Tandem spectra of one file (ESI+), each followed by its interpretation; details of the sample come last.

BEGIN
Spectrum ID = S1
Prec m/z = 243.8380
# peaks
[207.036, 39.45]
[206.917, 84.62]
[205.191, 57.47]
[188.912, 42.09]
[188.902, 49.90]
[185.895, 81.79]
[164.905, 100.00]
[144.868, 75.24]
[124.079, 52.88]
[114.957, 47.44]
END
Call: Reads as inorganic or metal-containing ion. RT 8.5 min.

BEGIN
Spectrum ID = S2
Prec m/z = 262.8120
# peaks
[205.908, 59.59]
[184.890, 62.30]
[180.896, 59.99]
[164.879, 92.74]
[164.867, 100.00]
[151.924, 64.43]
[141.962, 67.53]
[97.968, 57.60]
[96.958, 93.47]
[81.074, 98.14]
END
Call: Reads as inorganic or metal-containing ion. RT 8.5 min.

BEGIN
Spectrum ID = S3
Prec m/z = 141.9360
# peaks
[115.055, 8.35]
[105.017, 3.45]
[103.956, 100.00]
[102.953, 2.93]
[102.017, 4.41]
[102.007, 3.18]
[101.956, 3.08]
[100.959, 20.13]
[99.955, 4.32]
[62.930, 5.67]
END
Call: Reads as inorganic or metal-containing ion. RT 8.5 min.

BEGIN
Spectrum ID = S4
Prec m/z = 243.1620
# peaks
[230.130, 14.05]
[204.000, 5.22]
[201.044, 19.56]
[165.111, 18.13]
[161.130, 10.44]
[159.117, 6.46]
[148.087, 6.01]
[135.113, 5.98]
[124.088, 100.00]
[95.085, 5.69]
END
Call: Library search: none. No formula scored well. By mass alone: 148.087 C8H10N3+, 95.085 C7H11+. RT 8.3 min.

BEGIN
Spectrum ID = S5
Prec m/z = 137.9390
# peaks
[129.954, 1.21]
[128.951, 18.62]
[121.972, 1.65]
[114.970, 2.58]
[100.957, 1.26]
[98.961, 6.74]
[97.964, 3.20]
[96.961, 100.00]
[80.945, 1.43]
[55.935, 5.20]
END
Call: Reads as inorganic or metal-containing ion. RT 8.5 min.

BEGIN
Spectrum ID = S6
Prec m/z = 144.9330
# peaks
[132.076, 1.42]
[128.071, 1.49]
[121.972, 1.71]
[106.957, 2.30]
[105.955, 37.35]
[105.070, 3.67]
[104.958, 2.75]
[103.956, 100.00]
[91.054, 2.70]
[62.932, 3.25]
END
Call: Reads as inorganic or metal-containing ion. RT 8.4 min.

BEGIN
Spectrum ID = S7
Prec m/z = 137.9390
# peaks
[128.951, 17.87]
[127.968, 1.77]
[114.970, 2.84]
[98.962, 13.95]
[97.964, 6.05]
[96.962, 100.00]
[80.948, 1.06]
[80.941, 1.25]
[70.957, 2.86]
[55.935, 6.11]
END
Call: Reads as inorganic or metal-containing ion. RT 8.5 min.

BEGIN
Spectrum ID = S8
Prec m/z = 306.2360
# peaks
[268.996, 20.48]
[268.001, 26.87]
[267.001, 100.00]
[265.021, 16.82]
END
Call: Reads as siloxane background ion. RT 8.3 min.

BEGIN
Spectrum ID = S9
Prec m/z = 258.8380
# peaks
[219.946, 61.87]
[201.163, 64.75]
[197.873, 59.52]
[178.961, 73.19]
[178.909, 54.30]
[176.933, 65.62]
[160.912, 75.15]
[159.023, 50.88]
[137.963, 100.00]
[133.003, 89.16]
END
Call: Reads as inorganic or metal-containing ion. RT 8.5 min.

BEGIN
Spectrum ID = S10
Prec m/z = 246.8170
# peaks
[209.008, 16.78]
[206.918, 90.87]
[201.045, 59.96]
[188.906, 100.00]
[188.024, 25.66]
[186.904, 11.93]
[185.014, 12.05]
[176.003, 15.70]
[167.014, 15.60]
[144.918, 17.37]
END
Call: Reads as inorganic or metal-containing ion. RT 8.6 min.

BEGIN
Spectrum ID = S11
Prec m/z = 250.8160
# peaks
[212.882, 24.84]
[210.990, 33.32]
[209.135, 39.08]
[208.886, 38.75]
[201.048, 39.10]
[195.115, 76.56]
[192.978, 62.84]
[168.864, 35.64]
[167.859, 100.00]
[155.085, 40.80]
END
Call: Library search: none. No formula scored well. RT 8.5 min.

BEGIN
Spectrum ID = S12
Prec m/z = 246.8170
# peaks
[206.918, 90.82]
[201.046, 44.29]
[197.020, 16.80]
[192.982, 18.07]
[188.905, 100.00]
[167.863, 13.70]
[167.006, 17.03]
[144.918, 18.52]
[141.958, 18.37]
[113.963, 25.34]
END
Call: Reads as inorganic or metal-containing ion. RT 8.5 min.

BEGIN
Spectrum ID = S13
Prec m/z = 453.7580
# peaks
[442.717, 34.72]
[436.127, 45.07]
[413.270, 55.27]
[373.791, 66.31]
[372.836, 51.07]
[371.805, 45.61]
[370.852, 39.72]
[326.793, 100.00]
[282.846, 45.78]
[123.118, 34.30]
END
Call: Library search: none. No formula scored well. Neutral losses: HPO3 to 373.791. RT 8.4 min.

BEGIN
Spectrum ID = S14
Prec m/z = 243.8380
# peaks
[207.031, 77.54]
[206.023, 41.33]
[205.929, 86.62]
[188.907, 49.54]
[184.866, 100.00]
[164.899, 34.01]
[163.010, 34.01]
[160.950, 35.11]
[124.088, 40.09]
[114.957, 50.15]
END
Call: Reads as inorganic or metal-containing ion. RT 8.5 min.

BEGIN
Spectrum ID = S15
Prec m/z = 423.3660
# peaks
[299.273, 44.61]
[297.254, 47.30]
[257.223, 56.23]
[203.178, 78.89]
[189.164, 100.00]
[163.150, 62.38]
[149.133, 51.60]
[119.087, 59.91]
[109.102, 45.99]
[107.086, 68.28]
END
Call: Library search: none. No formula scored well. By mass alone: 149.133 C11H17+, 119.087 C9H11+, 107.086 C8H11+. RT 8.4 min.

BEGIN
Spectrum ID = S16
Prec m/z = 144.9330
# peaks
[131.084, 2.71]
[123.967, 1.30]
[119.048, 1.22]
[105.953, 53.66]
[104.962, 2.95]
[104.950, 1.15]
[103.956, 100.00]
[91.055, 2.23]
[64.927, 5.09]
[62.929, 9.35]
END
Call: Reads as inorganic or metal-containing ion. RT 8.4 min.

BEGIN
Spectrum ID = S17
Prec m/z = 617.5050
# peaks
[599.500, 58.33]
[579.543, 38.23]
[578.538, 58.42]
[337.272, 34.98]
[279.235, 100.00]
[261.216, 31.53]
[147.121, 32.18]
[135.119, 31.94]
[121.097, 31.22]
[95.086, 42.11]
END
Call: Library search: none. No formula scored well. By mass alone: 95.086 C7H11+. RT 8.4 min.

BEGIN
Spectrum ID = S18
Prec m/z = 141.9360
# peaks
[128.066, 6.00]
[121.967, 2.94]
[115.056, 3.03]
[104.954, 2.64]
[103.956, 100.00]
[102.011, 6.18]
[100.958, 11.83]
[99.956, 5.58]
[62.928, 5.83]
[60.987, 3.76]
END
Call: Reads as inorganic or metal-containing ion. RT 8.5 min.

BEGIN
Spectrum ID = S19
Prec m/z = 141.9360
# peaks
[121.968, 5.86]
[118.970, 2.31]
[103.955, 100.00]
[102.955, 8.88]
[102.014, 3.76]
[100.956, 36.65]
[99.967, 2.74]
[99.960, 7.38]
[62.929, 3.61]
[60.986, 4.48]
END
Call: Reads as inorganic or metal-containing ion. RT 8.5 min.

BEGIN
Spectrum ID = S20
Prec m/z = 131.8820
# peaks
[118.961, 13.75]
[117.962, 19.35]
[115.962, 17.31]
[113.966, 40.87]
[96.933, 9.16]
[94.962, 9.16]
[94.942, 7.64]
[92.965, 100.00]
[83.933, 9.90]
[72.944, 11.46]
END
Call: Reads as inorganic or metal-containing ion. RT 8.6 min.

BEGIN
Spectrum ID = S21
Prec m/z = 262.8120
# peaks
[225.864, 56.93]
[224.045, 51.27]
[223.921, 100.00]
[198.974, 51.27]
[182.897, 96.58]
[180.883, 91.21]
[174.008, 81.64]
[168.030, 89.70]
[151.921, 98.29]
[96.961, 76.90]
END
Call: Reads as inorganic or metal-containing ion. RT 8.5 min.

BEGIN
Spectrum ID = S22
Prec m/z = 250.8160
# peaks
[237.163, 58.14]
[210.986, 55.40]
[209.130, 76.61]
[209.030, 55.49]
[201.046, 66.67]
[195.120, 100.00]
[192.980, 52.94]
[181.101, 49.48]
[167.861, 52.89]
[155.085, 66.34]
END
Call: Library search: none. No formula scored well. RT 8.5 min.

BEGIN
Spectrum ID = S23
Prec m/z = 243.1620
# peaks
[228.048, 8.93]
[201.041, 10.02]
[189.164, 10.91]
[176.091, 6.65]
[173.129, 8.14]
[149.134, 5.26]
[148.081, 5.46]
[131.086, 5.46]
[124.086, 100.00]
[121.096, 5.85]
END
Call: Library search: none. No formula scored well. RT 8.3 min.

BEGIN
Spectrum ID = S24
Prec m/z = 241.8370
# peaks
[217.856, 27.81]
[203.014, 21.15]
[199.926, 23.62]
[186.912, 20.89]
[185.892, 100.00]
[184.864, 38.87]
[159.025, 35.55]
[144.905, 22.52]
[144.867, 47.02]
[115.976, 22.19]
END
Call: Reads as inorganic or metal-containing ion. RT 8.6 min.

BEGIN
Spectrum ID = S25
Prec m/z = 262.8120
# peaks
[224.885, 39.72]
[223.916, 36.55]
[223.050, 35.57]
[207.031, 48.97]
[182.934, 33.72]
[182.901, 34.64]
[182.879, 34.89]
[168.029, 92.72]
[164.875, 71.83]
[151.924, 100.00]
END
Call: Reads as inorganic or metal-containing ion. RT 8.5 min.

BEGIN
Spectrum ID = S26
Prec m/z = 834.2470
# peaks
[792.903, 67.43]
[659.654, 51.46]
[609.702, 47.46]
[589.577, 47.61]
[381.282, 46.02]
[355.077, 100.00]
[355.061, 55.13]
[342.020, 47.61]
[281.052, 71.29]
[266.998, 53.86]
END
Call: Best ion formula, uncertain: C38H44NO20+. RT 8.5 min.

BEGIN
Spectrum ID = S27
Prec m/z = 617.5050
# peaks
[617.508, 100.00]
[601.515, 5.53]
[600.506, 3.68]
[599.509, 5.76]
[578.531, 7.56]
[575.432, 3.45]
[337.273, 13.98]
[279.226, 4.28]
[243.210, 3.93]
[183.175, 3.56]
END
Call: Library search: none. No formula scored well. RT 8.4 min.

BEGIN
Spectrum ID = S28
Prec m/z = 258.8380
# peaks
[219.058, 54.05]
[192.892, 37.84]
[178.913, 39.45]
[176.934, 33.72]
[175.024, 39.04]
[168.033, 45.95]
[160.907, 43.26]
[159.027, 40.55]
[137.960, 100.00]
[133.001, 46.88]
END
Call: Reads as inorganic or metal-containing ion. RT 8.6 min.

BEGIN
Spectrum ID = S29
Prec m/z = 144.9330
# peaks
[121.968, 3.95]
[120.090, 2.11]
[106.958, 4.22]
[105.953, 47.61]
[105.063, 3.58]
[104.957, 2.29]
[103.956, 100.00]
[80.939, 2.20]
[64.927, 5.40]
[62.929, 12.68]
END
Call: Reads as inorganic or metal-containing ion. RT 8.4 min.

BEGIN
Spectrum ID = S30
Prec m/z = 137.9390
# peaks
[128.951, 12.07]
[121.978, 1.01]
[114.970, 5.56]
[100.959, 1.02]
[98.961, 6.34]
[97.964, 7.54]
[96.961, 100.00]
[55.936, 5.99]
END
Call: Reads as inorganic or metal-containing ion. RT 8.5 min.

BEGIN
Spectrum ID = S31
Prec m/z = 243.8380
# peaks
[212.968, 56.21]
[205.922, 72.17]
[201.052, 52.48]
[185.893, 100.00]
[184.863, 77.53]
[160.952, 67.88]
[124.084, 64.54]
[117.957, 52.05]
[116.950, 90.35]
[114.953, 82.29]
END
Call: Reads as inorganic or metal-containing ion. RT 8.5 min.

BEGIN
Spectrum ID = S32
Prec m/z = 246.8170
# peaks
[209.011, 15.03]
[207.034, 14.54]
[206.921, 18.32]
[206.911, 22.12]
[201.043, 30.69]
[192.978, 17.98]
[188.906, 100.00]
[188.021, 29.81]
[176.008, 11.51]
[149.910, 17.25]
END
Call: Reads as inorganic or metal-containing ion. RT 8.5 min.

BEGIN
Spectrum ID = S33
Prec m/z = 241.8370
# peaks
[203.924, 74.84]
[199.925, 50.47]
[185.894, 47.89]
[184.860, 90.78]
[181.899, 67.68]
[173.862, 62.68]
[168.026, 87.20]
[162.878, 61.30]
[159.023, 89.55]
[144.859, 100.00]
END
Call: Reads as inorganic or metal-containing ion. RT 8.5 min.

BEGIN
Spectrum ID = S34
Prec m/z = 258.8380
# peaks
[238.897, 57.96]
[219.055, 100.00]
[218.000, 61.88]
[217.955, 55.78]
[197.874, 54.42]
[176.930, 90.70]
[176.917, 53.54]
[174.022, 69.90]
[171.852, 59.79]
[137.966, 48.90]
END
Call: Reads as inorganic or metal-containing ion. RT 8.5 min.

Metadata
Sample origin: Lecanicillium psalliotae
Mass spectrometer: Xevo TQ MS
Study design: Pure cultures of the hyperparasitic fungus Lecanicillium psalliotae were grown on different solid substrates (oats, brown rice, white rice, coffee) to compare their metabolite profiles. Runs include blanks and a pooled QC.
Sample metadata: medium: oats; strain: H35
Title: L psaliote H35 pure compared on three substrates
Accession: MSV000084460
